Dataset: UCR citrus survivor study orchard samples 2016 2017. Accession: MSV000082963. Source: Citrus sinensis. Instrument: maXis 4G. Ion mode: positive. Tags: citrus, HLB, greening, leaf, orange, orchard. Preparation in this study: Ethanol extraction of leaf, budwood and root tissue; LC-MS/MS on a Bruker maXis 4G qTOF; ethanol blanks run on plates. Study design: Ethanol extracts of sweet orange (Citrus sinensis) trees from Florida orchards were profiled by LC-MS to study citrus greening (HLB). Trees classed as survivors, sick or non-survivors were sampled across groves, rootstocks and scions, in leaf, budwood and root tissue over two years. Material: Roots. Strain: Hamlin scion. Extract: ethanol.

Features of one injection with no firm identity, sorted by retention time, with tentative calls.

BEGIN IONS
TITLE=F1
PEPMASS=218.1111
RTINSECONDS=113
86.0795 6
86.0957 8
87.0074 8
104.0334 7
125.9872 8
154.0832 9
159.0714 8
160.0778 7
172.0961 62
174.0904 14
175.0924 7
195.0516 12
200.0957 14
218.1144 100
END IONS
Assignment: By mass alone: 104.0334 C3H6NO3+, 86.0957 C5H12N+. No formula scored well. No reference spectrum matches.

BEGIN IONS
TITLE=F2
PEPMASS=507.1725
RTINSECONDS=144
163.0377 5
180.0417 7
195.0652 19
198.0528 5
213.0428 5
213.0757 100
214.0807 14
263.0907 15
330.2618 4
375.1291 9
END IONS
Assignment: C21H31O14+; most likely C21H30O14 as [M+H]+. No structure assigned. Likely class: Organooxygen compounds. Confidence 0.84.
Peak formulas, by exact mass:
163.0377: C9H7O3+
195.0652: C10H11O4+
213.0757: C10H13O5+
263.0907: C14H15O5+
375.1291: C16H23O10+

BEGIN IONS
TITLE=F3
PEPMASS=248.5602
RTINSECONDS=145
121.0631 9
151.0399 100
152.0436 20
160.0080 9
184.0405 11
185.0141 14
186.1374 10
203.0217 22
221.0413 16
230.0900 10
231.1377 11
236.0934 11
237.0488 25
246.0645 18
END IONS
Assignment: No formula scored well. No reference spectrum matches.
